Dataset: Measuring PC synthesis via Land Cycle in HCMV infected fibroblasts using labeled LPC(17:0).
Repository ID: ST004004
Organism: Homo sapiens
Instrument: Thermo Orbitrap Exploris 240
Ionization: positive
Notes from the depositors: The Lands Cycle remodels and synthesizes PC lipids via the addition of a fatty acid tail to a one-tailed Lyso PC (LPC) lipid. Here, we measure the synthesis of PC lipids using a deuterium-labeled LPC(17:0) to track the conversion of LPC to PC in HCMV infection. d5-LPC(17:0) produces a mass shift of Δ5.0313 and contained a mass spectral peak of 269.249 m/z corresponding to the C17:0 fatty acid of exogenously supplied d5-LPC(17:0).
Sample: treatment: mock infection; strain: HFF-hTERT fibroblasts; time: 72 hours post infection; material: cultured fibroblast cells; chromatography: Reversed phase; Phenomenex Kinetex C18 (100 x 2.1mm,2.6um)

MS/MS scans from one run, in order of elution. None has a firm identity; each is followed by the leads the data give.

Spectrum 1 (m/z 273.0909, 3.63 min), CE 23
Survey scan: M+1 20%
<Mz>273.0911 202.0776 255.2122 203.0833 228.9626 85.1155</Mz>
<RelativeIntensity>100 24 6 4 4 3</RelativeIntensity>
<label>"precursor" "C16H10+•" "" "" "" ""</label>
Interpretation: Tentative composition C19H13O2+.
Structure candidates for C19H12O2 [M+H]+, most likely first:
alpha-Naphthoflavone, O=c1cc(-c2ccccc2)oc2c1ccc1ccccc12 (0.16)
5,6-Benzoflavone, O=c1cc(-c2ccccc2)oc2ccc3ccccc3c12 (0.03)
other (0.81)

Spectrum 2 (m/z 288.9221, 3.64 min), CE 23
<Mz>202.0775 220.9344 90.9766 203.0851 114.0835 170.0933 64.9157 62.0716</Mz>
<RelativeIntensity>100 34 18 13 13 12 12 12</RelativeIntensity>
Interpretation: Likely inorganic or metal-containing ion. A better scan would help confirm this.

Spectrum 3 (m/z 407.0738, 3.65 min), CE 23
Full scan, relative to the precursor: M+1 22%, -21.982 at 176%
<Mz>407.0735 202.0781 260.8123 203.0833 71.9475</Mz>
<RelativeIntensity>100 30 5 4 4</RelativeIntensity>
<label>"precursor" "C16H10+•" "" "" ""</label>
Interpretation: Tentative composition C20H16NaO8+.
